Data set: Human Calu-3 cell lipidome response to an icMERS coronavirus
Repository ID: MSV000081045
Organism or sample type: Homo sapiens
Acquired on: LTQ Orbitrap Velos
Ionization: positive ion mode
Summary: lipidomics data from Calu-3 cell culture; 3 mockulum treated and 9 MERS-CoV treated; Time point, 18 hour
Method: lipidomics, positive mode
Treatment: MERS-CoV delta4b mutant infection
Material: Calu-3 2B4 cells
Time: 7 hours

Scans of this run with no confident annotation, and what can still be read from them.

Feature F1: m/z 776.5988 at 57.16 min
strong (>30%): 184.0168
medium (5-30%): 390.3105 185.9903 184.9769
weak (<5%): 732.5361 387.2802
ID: Best ion formula, uncertain: C46H82NO8+. A better scan would help confirm this.

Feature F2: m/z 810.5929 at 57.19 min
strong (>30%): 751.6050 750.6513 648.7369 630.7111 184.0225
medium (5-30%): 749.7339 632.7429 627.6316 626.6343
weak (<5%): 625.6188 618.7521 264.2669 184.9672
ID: Best ion formula, uncertain: C46H85NO8P+. A better scan would help confirm this. Much of the strong signal is not assigned to this ion.

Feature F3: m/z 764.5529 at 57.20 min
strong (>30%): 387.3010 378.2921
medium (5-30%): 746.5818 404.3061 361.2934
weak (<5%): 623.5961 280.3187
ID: Composition C44H79NO7P+; not identified further. A better scan would help confirm this. (p = 0.97)

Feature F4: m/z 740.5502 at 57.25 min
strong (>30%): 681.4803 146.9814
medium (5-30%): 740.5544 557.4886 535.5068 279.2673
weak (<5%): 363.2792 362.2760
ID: Mass differences fit C3H9N to 681.4803. Peaks explained: 681.4803 C37H71NaO7P+, 146.9814 C2H5NaO4P+. C40H80NNaO7P+; most likely C40H80NO7P as [M+Na]+. No structure assigned. (p = 0.87)

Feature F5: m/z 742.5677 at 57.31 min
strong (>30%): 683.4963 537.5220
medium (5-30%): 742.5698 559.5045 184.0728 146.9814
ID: Mass differences fit C3H9N to 683.4963. Fragments: 683.4963 C37H73NaO7P+, 537.5220 C35H69O3+, 146.9814 C2H5NaO4P+. C40H82NNaO7P+; most likely C40H82NO7P as [M+Na]+. No structure assigned. (p = 0.95)

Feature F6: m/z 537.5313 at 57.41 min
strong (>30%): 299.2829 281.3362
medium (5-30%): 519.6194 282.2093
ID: Composition C34H69N2O2+; not identified further. A better scan would help confirm this. Much of the strong signal is not assigned to this ion.

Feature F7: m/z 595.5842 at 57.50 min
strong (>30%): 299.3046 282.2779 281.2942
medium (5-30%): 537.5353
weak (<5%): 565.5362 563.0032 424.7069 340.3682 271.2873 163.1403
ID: Candidate ion formulas, none certain: C36H75N4O2+ 0.47. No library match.

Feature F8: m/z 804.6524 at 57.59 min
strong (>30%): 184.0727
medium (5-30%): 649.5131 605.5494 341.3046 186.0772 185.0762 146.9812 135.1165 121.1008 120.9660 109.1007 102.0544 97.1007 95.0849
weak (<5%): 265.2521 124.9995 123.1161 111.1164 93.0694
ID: Small ions: 135.1165 C10H15+, 121.1008 C9H13+, 109.1007 C8H13+, 102.0544 C4H8NO2+, 97.1007 C7H13+, 95.0849 C7H11+. No formula scored well. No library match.
